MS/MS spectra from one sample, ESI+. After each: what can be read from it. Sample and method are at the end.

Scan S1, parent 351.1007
- 86.060=248 [C4H8NO+]
- 112.076=197 [C6H10NO+]
- 129.102=999 [C6H13N2O+]
- 130.086=173 [C6H12NO2+]
- 135.044=92 [C8H7O2+]
- 136.062=82
- 145.065=91 [C10H9O+]
- 147.044=85 [C9H7O2+]
- 149.060=407 [C9H9O2+]
- 151.039=58 [C8H7O3+]
- 157.065=80 [C11H9O+ loss of C5H10N2O4S]
- 159.080=84 [C11H11O+ loss of C5H8N2O4S]
- 185.060=721
- 186.063=93
- 187.075=234 [C12H11O2+ loss of C4H8N2O3S]
- 203.070=578 [C12H11O3+ loss of C4H8N2O2S]
- 205.018=39
- 205.086=106 [C12H13O3+ loss of C4H6N2O2S]
- 220.119=108
- 220.989=85
- 221.010=49
- 223.029=116 [C10H9NO3S+•]
- 235.028=80
- 239.001=60 [C10H7O5S+ loss of C6H12N2]
- 243.062=38
- 253.036=37
- 261.044=259
- 261.072=57
- 262.016=72 [C12H8NO4S+ loss of C4H11NO]
- 277.039=166
- 279.054=287
- 287.035=103
- 295.049=39
- 299.035=121
- 333.094=79
- 351.106=459
Ion formula probably C16H19N2O5S+. It comes off at 114 s.

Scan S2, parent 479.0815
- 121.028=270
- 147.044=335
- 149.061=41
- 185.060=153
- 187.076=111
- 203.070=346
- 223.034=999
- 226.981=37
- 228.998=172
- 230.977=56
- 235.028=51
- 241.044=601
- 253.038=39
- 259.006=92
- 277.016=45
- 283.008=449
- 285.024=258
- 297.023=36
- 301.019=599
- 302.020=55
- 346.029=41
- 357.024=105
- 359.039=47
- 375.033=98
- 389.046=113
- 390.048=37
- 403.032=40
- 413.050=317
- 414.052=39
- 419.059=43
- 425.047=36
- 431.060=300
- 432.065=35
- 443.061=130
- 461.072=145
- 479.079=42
Mass differences fit H2O to 461.072, 2 H2O to 443.061. It comes off at 114 s.

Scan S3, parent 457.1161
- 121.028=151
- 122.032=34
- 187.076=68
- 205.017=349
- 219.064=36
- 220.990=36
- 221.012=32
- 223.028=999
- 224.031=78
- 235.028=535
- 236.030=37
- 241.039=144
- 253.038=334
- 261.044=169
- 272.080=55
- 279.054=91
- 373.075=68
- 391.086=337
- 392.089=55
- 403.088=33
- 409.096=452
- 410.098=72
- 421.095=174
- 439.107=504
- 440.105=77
Mass differences fit H2O to 439.107, 2 H2O to 421.095. It comes off at 115 s.

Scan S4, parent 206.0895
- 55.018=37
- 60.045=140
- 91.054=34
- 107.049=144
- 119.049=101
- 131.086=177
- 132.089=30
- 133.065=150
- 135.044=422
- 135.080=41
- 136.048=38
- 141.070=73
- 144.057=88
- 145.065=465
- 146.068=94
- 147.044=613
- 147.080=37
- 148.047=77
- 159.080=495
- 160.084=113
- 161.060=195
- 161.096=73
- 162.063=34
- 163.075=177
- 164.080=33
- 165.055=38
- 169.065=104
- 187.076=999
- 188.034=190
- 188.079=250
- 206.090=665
C12H13O3+; most likely C12H12O3 as [M+H]+. No structure assigned. The selected precursor is its M+1 isotope peak. It comes off at 117 s.

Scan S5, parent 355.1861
- 84.081=144 [C5H10N+]
- 121.028=36
- 126.091=86 [C7H12NO+]
- 133.065=60 [C9H9O+]
- 135.044=175 [C8H7O2+]
- 149.060=133 [C9H9O2+]
- 178.057=33
- 179.155=48 [C11H19N2+ loss of C6H8O6]
- 187.076=53 [C12H11O2+ loss of C5H16N2O4]
- 205.086=41 [C12H13O3+ loss of C5H14N2O3]
- 207.149=32
- 210.113=38
- 234.072=40
- 235.080=31
- 237.160=56 [C13H21N2O2+ loss of C4H6O4]
- 243.078=55
- 244.086=483
- 263.059=58
- 265.155=652 [C14H21N2O3+ loss of C3H6O3]
- 266.159=57
- 267.171=39
- 281.070=115
- 295.165=68 [C15H23N2O4+ loss of C2H4O2]
- 299.079=52
- 309.063=47
- 315.007=49
- 327.191=999 [C16H27N2O5+ loss of CO]
- 328.195=109
- 355.186=702 [precursor]
Ion formula probably C17H27N2O6+. It comes off at 123 s.

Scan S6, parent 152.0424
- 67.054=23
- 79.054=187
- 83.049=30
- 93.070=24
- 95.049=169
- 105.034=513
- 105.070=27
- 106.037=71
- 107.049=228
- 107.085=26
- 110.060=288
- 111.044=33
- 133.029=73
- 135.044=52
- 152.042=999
Small ions: 83.049 C5H7O+. It comes off at 129 s.

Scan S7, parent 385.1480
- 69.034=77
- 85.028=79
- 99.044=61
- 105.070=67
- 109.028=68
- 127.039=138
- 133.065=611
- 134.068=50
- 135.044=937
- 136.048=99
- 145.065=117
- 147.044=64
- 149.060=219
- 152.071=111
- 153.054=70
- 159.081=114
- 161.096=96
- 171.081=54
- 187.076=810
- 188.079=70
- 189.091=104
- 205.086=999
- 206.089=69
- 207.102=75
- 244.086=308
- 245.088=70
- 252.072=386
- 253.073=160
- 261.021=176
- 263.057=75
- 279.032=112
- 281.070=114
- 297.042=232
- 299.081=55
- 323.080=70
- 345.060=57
Small ions: 153.054 C8H9O3+, 152.071 C8H10NO2+, 127.039 C6H7O3+, 109.028 C6H5O2+, 105.070 C8H9+, 99.044 C5H7O2+, 85.028 C4H5O2+, 69.034 C4H5O+. It comes off at 132 s.

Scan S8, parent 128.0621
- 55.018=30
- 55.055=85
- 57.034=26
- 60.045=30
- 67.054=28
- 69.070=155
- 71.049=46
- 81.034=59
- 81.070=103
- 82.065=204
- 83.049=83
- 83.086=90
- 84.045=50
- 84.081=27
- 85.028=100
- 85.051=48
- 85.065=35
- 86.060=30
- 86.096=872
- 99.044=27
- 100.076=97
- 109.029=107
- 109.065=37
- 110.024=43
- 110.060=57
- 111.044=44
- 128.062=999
No confident match or formula. It comes off at 135 s.

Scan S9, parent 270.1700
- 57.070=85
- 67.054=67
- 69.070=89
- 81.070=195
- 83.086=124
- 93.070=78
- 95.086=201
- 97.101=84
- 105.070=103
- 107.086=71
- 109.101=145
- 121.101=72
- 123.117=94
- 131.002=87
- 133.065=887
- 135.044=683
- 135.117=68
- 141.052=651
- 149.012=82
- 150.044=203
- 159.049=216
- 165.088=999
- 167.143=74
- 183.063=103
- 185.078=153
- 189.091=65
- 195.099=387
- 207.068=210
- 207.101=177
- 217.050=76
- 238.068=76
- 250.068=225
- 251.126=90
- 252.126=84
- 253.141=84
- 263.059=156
Ion formula probably C14H24NO4+. It comes off at 136 s.

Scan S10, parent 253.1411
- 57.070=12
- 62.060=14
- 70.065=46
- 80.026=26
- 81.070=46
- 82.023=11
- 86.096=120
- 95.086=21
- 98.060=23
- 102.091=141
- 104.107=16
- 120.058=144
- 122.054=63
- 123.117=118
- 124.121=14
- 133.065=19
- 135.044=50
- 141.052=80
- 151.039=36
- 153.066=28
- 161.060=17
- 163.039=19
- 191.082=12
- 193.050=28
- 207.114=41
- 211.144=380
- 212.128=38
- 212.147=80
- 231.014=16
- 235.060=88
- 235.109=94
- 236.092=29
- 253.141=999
Small ions: 123.117 C9H15+, 102.091 C5H12NO+, 95.086 C7H11+, 86.096 C5H12N+, 81.070 C6H9+, 70.065 C4H8N+. It comes off at 164 s.

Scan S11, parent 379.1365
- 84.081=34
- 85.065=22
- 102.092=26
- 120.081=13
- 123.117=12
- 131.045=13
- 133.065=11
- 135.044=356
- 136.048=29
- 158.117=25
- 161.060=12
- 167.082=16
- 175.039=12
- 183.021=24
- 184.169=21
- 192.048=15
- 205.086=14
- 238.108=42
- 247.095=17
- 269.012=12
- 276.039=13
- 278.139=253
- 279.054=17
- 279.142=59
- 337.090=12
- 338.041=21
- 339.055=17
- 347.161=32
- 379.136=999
Small ions: 158.117 C8H16NO2+, 102.092 C5H12NO+, 85.065 C5H9O+, 84.081 C5H10N+. It comes off at 168 s.

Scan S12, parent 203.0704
- 86.096=56
- 107.049=72 [C7H7O+ loss of C5H4O2]
- 117.070=37
- 119.049=55 [C8H7O+ loss of C4H4O2]
- 131.086=130 [C10H11+ loss of C2O3]
- 133.065=92 [C9H9O+ loss of C3H2O2]
- 135.044=137 [C8H7O2+ loss of C4H4O]
- 141.070=50 [C11H9+ loss of CH2O3]
- 144.057=76
- 145.065=590 [C10H9O+ loss of C2H2O2]
- 146.069=33
- 147.044=233 [C9H7O2+ loss of C3H4O]
- 158.118=42
- 159.045=34
- 159.080=440 [C11H11O+ loss of CO2]
- 161.060=134 [C10H9O2+ loss of C2H2O]
- 163.075=129
- 163.087=33
- 165.055=45 [C9H9O3+ loss of C3H2]
- 169.065=76
- 175.075=51 [C11H11O2+ loss of CO]
- 177.054=31
- 177.091=40
- 187.075=999
- 188.034=84
- 188.078=60
Composition C12H11O3+; not identified further. It comes off at 169 s.

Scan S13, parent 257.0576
- 75.044=115 [C3H7O2+ loss of C10H7KO]
- 81.070=33
- 102.091=63
- 116.107=120
- 123.117=82
- 151.073=128
- 163.073=126
- 165.088=130
- 169.005=69 [C9H6KO+ loss of C4H8O2]
- 179.026=32
- 183.021=999 [C10H8KO+ loss of C3H6O2]
- 184.024=59
- 193.139=34
- 195.099=80
Ion formula probably C13H14KO3+. This ion alone may not settle the call. It comes off at 171 s.

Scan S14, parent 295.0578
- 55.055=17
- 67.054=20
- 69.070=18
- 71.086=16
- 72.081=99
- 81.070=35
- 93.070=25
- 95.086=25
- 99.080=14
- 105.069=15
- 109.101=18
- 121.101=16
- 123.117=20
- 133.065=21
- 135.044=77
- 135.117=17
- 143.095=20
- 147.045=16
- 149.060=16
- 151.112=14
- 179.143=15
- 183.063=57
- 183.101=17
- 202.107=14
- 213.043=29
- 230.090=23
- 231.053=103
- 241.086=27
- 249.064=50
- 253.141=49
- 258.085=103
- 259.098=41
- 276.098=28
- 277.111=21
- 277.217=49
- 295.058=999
Small ions: 109.101 C8H13+, 105.069 C8H9+, 99.080 C6H11O+, 95.086 C7H11+, 93.070 C7H9+, 81.070 C6H9+, 72.081 C4H10N+, 71.086 C5H11+, 69.070 C5H9+, 67.054 C5H7+, 55.055 C4H7+. It comes off at 173 s.

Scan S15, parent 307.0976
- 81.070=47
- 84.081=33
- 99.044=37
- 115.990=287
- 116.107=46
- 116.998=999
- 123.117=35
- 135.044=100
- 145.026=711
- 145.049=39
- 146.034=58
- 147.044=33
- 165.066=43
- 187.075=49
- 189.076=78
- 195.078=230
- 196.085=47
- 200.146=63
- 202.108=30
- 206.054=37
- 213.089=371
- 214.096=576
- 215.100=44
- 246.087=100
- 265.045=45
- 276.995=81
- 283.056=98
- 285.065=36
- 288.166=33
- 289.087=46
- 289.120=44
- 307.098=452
Candidate ion formulas, none certain: C14H20NaO4S+ (score 0.20, explains 74%). It comes off at 175 s.

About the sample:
Sample origin: Alternaria
Instrument: Q Exactive
Sample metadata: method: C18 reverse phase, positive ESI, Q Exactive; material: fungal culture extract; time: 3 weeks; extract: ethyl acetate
Project: Chemical and Genetic Fungal Diversity
